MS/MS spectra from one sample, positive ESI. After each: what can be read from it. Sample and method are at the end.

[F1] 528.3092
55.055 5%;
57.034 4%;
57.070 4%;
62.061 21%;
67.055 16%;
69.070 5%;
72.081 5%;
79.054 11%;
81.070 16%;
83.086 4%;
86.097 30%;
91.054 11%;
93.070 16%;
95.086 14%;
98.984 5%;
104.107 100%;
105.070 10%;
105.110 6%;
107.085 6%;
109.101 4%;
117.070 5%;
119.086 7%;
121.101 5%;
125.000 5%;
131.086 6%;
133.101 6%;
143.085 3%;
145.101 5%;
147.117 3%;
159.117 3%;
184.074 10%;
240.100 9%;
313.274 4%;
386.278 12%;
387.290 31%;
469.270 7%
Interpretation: Best ion formula, uncertain: C27H47NO7P+. Eluted at 367 s.
Fragment ions: 55.055: C4H7+; 62.061: C2H8NO+; 67.055: C5H7+; 69.070: C5H9+; 72.081: C4H10N+; 79.054: C6H7+; 81.070: C6H9+; 86.097: C5H12N+; 91.054: C7H7+; 93.070: C7H9+; 95.086: C7H11+; 98.984: H4O4P+; 104.107: C5H14NO+; 105.070: C8H9+; 107.085: C8H11+; 109.101: C8H13+; 117.070: C9H9+; 119.086: C9H11+; 121.101: C9H13+; 125.000: C2H6O4P+; 131.086: C10H11+; 133.101: C10H13+; 145.101: C11H13+; 184.074: C5H15NO4P+; 240.100: C8H19NO5P+; 387.290: C25H39O3+ (loss of C2H8NO4P)

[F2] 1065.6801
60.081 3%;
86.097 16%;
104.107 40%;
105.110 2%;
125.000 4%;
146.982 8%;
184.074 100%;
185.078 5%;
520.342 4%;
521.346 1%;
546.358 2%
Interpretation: Probably LPC 18:1, C26H52NO7P, as [2M+Na]+. This ion alone may not settle the call. Eluted at 367 s.
Fragment ions: 86.097: C5H12N+; 104.107: C5H14NO+; 146.982: C2H5NaO4P+

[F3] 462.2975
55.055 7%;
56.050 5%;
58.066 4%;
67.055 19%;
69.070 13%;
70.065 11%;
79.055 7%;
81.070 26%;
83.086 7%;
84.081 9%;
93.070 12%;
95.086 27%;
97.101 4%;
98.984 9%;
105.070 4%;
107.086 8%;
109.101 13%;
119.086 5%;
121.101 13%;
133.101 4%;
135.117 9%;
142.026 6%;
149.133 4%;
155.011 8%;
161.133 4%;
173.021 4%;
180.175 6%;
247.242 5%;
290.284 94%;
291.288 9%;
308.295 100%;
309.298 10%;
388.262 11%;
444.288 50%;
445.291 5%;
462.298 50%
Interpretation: Probably LPE O-18:3, C23H44NO6P, as [M+H]+. Eluted at 367 s.
Fragment ions: 55.055: C4H7+; 56.050: C3H6N+; 58.066: C3H8N+; 67.055: C5H7+; 69.070: C5H9+; 70.065: C4H8N+; 79.055: C6H7+; 81.070: C6H9+; 83.086: C6H11+; 84.081: C5H10N+; 93.070: C7H9+; 95.086: C7H11+; 97.101: C7H13+; 98.984: H4O4P+; 105.070: C8H9+; 107.086: C8H11+; 109.101: C8H13+; 119.086: C9H11+; 121.101: C9H13+; 135.117: C10H15+; 142.026: C2H9NO4P+; 155.011: C3H8O5P+; 173.021: C3H10O6P+; 180.175: C12H22N+; 247.242: C18H31+; 290.284: C20H36N+ (loss of C3H9O6P); 308.295: C20H38NO+ (loss of C3H7O5P); 388.262: C20H39NO4P+ (loss of C3H6O2); 444.288: C23H43NO5P+ (loss of H2O); 462.298: precursor

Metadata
Organism or sample type: Mus musculus
Instrument: Q Exactive
Sample: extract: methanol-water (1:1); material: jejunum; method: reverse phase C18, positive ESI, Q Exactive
Dataset: ABX 3D Mouse Plates 1-16
